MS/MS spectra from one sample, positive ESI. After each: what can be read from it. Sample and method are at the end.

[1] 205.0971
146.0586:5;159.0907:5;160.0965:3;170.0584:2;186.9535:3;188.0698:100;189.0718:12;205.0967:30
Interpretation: Likely Tryptophan, NC(Cc1c[nH]c2ccccc12)C(=O)O (C11H12N2O2, [M+H]+). Likely class: Indoles and derivatives. It comes off at 0.8 min.
Peaks: 146.0586 C9H8NO+ (C2H5NO lost) | 159.0907 C10H11N2+ tryptophan immonium | 188.0698 C11H10NO2+ (NH3 lost) | 205.0967 C11H13N2O2+ precursor
Structure candidates for C11H12N2O2 [M+H]+, most likely first: 78% Tryptophan, NC(Cc1c[nH]c2ccccc12)C(=O)O | 22% not listed

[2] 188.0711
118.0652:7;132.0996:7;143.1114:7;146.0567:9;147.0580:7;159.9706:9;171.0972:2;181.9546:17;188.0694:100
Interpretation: Ion formula C11H10NO2+; adduct and structure open. A better scan would help confirm this. It comes off at 0.8 min.

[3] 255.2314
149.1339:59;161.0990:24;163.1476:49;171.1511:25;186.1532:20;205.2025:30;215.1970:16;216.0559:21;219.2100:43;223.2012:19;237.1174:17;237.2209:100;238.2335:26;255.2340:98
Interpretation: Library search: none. Formula: undetermined. Neutral losses: H2O to 237.2209, 2 H2O to 219.2100. It comes off at 0.8 min.

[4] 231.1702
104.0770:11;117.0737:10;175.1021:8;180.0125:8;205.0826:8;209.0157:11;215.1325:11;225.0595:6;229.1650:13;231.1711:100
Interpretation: Best ion formula, uncertain: C11H23N2O3+. A better scan would help confirm this. It comes off at 0.8 min.

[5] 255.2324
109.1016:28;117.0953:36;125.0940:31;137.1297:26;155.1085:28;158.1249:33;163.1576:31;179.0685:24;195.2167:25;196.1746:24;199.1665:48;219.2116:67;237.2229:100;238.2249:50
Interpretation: Likely formula C16H30O2 ([M+H]+, ion C16H31O2+). Some main peaks are unassigned, so the spectrum may be mixed. It comes off at 0.8 min.

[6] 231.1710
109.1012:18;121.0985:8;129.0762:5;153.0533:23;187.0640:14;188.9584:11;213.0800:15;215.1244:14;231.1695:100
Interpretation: Best ion formula, uncertain: C11H23N2O3+. A better scan would help confirm this. It comes off at 0.8 min.

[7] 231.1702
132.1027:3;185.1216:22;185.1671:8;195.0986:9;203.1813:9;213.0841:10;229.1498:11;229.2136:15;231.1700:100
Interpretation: Ion formula C11H23N2O3+; adduct and structure open. A better scan would help confirm this. It comes off at 0.9 min.

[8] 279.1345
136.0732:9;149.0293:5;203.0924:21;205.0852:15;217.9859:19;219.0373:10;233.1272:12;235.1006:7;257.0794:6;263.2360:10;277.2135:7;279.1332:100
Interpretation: Best ion formula, uncertain: C14H19N2O4+. A better scan would help confirm this. It comes off at 1.2 min.

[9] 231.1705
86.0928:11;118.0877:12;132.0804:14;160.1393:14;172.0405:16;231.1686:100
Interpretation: Ion formula C11H23N2O3+; adduct and structure open. A better scan would help confirm this. It comes off at 1.3 min.

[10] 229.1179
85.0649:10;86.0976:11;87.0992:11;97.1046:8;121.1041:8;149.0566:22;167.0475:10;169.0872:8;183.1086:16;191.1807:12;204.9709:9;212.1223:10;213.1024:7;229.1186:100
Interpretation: Ion formula C10H17N2O4+; adduct and structure open. A better scan would help confirm this. It comes off at 1.3 min.

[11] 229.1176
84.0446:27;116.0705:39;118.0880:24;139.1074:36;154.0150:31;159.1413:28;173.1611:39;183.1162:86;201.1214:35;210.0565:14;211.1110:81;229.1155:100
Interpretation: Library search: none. Formula: undetermined. By mass alone: 116.0705 C5H10NO2+, 84.0446 C4H6NO+. Commonly read as 84.0446 (glutamate or glutamine fragment), though other structures fit. It comes off at 1.3 min.

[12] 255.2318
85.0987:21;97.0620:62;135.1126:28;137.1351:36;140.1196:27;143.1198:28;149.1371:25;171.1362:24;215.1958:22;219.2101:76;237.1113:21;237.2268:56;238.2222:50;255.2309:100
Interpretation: Likely formula C16H30O2 ([M+H]+, ion C16H31O2+). Some main peaks are unassigned, so the spectrum may be mixed. It comes off at 1.4 min.

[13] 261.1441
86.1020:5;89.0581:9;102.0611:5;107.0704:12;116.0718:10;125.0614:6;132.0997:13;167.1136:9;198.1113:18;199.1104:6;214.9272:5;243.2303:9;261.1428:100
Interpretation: Ion formula C11H21N2O5+; adduct and structure open. A better scan would help confirm this. It comes off at 1.4 min.

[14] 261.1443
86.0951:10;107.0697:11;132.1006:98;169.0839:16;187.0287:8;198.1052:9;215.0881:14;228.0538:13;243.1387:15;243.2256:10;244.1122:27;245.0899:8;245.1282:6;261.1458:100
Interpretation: [M+H]+ of C11H20N2O5; a weak lead is gamma-Glutamylleucine, CC(C)CC(NC(=O)CCC(N)C(=O)O)C(=O)O or something close to it. It comes off at 1.4 min.
Peaks: 86.0951 C5H12N+ | 107.0697 C4H11O3+ | 132.1006 C6H14NO2+ | 261.1458 C11H21N2O5+ precursor
Structure candidates for C11H20N2O5 [M+H]+, most likely first: 38% gamma-Glutamylleucine, CC(C)CC(NC(=O)CCC(N)C(=O)O)C(=O)O | 11% gamma-Glu-Ile, CCC(C)C(NC(=O)CCC(N)C(=O)O)C(=O)O | 5% 2-[[(4S)-4-amino-4-carboxybutanoyl]amino]hexanoic acid, CCCCC(NC(=O)CCC(N)C(=O)O)C(=O)O | 46% not listed

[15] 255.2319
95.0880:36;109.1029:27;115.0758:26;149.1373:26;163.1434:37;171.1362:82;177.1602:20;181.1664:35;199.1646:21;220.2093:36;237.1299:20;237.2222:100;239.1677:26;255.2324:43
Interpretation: Likely formula C16H30O2 ([M+H]+, ion C16H31O2+). Some main peaks are unassigned, so the spectrum may be mixed. It comes off at 1.4 min.

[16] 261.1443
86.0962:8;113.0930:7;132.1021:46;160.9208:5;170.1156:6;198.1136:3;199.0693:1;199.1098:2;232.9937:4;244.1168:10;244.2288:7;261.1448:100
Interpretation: [M+H]+ of C11H20N2O5; a weak lead is 2-[[(4S)-4-amino-4-carboxybutanoyl]amino]hexanoic acid, CCCCC(NC(=O)CCC(N)C(=O)O)C(=O)O or something close to it. Likely class: Carboxylic acids and derivatives. It comes off at 1.4 min.
Peaks: 86.0962 C5H12N+ | 132.1021 C6H14NO2+ | 198.1136 C10H16NO3+ (CH5NO2 lost) | 244.1168 C11H18NO5+ (NH3 lost) | 261.1448 C11H21N2O5+ precursor

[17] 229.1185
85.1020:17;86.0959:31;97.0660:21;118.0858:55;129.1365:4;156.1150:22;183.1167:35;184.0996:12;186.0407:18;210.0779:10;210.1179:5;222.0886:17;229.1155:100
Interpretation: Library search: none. Formula: undetermined. By mass alone: 118.0858 C5H12NO2+, 97.0660 C6H9O+, 86.0959 C5H12N+, 85.1020 C6H13+. Commonly read as 86.0959 (leucine or isoleucine immonium), though other structures fit. It comes off at 1.4 min.

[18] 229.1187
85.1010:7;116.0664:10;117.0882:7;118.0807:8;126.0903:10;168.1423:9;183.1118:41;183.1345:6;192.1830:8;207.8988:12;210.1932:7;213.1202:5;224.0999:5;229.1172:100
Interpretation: Ion formula C10H17N2O4+; adduct and structure open. A better scan would help confirm this. It comes off at 1.5 min.

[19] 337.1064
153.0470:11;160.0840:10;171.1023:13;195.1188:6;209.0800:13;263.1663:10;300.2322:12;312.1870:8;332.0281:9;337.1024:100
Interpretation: Ion formula C18H18NaO5+; adduct and structure open. This ion alone may not settle the call. It comes off at 1.5 min.

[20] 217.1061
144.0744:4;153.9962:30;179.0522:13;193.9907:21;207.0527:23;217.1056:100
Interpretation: Best ion formula, uncertain: C10H17O5+. This ion alone may not settle the call. It comes off at 1.9 min.

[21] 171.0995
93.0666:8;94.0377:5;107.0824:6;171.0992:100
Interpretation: Best ion formula, uncertain: C7H16NaO3+. It comes off at 1.9 min.
Structure candidates for C7H16O3 [M+Na]+, most likely first: 28% 2-hydroperoxyheptan-1-ol, CCCCCC(CO)OO | 72% not listed

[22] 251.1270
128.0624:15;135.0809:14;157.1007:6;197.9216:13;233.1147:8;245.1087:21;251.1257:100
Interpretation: Best ion formula, uncertain: C14H19O4+. It comes off at 1.9 min.

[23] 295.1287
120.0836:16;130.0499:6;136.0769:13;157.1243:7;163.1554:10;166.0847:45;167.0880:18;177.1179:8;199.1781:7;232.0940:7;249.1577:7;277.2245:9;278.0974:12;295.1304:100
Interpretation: [M+H]+ of C14H18N2O5; best candidate, uncertain: Glutamylphenylalanine, NC(CCC(=O)NC(Cc1ccccc1)C(=O)O)C(=O)O. It comes off at 1.9 min.

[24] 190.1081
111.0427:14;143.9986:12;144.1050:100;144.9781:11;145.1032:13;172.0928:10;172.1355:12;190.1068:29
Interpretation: Best ion formula, uncertain: C8H16NO4+. A better scan would help confirm this. It comes off at 1.9 min.

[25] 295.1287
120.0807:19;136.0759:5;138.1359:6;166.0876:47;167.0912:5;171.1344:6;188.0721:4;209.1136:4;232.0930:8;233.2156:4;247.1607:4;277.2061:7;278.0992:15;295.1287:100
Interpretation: Ion formula C14H19N2O5+; adduct and structure open. It comes off at 1.9 min.

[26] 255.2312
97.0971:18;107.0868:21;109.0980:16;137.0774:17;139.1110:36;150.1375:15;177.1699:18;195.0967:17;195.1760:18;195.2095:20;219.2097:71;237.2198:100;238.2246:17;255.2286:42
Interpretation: Likely formula C16H30O2 ([M+H]+, ion C16H31O2+). It comes off at 1.9 min.

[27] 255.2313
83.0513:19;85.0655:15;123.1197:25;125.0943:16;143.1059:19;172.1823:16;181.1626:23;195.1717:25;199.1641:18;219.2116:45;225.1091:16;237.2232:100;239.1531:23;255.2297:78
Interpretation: Likely formula C16H30O2 ([M+H]+, ion C16H31O2+). It comes off at 2.0 min.

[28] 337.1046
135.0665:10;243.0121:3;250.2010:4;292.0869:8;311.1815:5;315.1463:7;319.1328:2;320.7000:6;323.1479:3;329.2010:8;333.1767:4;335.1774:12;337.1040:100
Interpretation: Best ion formula, uncertain: C18H18NaO5+. This ion alone may not settle the call. It comes off at 2.0 min.

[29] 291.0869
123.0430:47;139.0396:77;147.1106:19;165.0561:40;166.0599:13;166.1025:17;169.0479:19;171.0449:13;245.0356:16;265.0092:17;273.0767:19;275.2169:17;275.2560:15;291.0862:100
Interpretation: Likely formula C15H14O6 ([M+H]+, ion C15H15O6+). It comes off at 2.0 min.

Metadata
Organism or sample type: Homo sapiens
Instrument: maXis
Preparation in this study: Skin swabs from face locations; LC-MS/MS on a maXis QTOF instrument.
Time: day 14, 88 hours after use
Treatment: Colgate facial cleanser
Material: facial skin swab
Dataset: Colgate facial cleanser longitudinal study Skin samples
Tags: Facial cleanser, skin, temporal
